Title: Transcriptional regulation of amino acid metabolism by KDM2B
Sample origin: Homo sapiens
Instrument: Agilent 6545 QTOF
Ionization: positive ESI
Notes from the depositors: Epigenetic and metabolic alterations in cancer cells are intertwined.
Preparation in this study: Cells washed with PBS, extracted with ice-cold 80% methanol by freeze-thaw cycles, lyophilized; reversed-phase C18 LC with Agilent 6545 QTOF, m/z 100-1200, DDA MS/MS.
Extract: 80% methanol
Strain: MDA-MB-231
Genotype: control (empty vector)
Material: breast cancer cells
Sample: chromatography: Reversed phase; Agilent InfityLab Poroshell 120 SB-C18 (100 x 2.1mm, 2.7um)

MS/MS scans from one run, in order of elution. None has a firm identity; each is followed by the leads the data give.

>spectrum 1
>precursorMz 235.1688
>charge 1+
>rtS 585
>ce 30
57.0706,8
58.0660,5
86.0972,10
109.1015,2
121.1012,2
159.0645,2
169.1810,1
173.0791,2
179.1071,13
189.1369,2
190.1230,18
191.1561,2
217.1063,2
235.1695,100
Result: Neutral losses: C4H8 to 179.1071. Fragments with one fitting formula: 121.1012 C9H13+, 109.1015 C8H13+, 86.0972 C5H12N+, 57.0706 C4H9+. Often a marker: 86.0972 (leucine or isoleucine immonium); isomers are possible. No confident formula. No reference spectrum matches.

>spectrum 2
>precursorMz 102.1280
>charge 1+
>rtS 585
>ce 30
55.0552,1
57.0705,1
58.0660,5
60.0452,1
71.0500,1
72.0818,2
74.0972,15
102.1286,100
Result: Likely Triethylamine, CCN(CC)CC (C6H15N, [M+H]+). Likely class: Organonitrogen compounds. Estimated probability 0.77.
Peaks:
102.1286: C6H16N+ (precursor)
74.0972: C4H12N+ loss of C2H4
72.0818: C4H10N+ loss of C2H6
58.0660: C3H8N+ loss of C3H8
57.0705: C4H9+ loss of C2H7N
Possible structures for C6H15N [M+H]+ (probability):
Triethylamine, CCN(CC)CC (0.77)
none of these (0.23)

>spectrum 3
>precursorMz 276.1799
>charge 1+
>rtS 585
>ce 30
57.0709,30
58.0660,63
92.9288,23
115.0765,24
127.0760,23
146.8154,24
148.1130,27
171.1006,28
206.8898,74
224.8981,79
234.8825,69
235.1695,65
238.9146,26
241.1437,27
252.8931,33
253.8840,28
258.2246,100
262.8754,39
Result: Tentative composition C13H26NO5+. A better scan would help confirm this. Some main peaks are unassigned, so the spectrum may be mixed.
